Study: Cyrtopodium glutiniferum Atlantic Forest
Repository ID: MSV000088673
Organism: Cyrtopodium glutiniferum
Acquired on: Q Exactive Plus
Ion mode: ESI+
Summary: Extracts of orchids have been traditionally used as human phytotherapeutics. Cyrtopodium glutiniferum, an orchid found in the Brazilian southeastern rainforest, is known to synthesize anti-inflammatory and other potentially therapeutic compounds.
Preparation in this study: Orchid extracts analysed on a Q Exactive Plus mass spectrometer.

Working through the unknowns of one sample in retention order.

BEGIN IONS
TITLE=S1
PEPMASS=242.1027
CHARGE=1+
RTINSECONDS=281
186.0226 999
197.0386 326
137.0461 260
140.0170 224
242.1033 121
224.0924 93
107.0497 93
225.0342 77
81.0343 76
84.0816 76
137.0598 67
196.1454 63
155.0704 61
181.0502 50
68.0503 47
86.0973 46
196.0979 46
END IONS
Composition C11H16NO5+; not identified further. This scan alone may not settle the call. Some main peaks are unassigned, so the spectrum may be mixed.

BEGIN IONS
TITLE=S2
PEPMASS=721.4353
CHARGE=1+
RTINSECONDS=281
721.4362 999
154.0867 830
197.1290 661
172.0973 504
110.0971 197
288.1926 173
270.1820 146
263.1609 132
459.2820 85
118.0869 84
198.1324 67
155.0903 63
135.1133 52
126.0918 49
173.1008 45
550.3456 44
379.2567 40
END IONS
By mass alone: 172.0973 C8H14NO3+, 154.0867 C8H12NO2+, 135.1133 C5H15N2O2+, 126.0918 C7H12NO+, 118.0869 C5H12NO2+, 110.0971 C7H12N+. No confident formula. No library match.

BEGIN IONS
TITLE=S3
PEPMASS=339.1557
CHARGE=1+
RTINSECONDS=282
339.1567 999 C16H23N2O6+ (precursor)
321.1450 295
107.0498 211 C7H7O+
137.0603 147 C8H9O2+
303.1364 112 C16H19N2O4+
127.0394 111 C6H7O3+
85.0292 110 C4H5O2+
70.0659 93 C4H8N+
275.1394 89
207.1132 76 C11H15N2O2+
105.0188 74 C3H5O4+
234.0979 67 C9H16NO6+
116.0711 64 C5H10NO2+
69.0342 63 C4H5O+
220.0968 62
204.0990 59
84.0815 56 C5H10N+
145.0495 52 C6H9O4+
END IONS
Composition C16H23N2O6+; not identified further. Estimated probability 0.99.
